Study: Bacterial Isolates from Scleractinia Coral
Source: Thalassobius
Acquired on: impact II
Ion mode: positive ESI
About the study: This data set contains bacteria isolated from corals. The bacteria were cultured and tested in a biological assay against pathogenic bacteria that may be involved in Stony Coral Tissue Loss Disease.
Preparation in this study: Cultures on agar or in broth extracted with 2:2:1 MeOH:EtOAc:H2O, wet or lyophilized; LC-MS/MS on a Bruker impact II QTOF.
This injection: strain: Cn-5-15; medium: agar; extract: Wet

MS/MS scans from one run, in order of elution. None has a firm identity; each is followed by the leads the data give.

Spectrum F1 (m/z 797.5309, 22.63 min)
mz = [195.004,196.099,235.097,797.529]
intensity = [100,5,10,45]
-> Likely formula C42H79O10P ([M+Na]+, ion C42H79NaO10P+). Class: Glycerophospholipids.
Peak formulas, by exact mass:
  195.004 C3H9NaO6P+
  235.097 C13H15O4+
  797.529 C42H79NaO10P+ precursor

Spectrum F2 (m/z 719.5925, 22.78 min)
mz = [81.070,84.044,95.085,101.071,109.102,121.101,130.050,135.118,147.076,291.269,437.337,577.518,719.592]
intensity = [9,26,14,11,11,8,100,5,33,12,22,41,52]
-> Tentative composition C43H79N2O6+.
Peak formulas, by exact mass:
  81.070 C6H9+
  84.044 C4H6NO+
  95.085 C7H11+
  101.071 C4H9N2O+
  109.102 C8H13+
  121.101 C9H13+
  130.050 C5H8NO3+
  147.076 C5H11N2O3+
  291.269 C20H35O+
  437.337 C25H45N2O4+
  719.592 C43H79N2O6+ precursor
Possible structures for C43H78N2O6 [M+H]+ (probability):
  CCCCCCCCC=CCCCCCCCC(=O)OC(CCCCCCCC=CCCCCCCCC)CC(=O)NC(CCC(N)=O)C(=O)O (in silico) (0.11)
  CCCCCCCCC=CCCCCCCCC(=O)OC(C=CCCCCCCCC)CCCCCCCCC(=O)NC(CCC(N)=O)C(=O)O (in silico) (0.03)
  CCCCCCC=CCCCCCCCC(=O)OC(CCCC=CCCCCCCCC)CCCCCCCC(=O)NC(CCC(N)=O)C(=O)O (in silico) (0.03)
  other (0.83)

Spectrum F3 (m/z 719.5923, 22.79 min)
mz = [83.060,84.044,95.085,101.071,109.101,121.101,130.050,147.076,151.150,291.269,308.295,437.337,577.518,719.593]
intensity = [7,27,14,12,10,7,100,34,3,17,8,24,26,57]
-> Tentative composition C43H79N2O6+.
Peak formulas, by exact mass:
  83.060 C4H7N2+
  84.044 C4H6NO+
  95.085 C7H11+
  101.071 C4H9N2O+
  109.101 C8H13+
  121.101 C9H13+
  130.050 C5H8NO3+
  147.076 C5H11N2O3+
  291.269 C20H35O+
  308.295 C20H38NO+
  437.337 C25H45N2O4+
  719.593 C43H79N2O6+ precursor
Possible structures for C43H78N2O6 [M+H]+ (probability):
  CCCCCCCCC=CCCCCCCCC(=O)OC(CCCCCCCC=CCCCCCCCC)CC(=O)NC(CCC(N)=O)C(=O)O (in silico) (0.11)
  CCCCCCCCC=CCCCCCCCC(=O)OC(C=CCCCCCCCC)CCCCCCCCC(=O)NC(CCC(N)=O)C(=O)O (in silico) (0.03)
  CCCCCCC=CCCCCCCCC(=O)OC(CCCC=CCCCCCCCC)CCCCCCCC(=O)NC(CCC(N)=O)C(=O)O (in silico) (0.03)
  other (0.83)
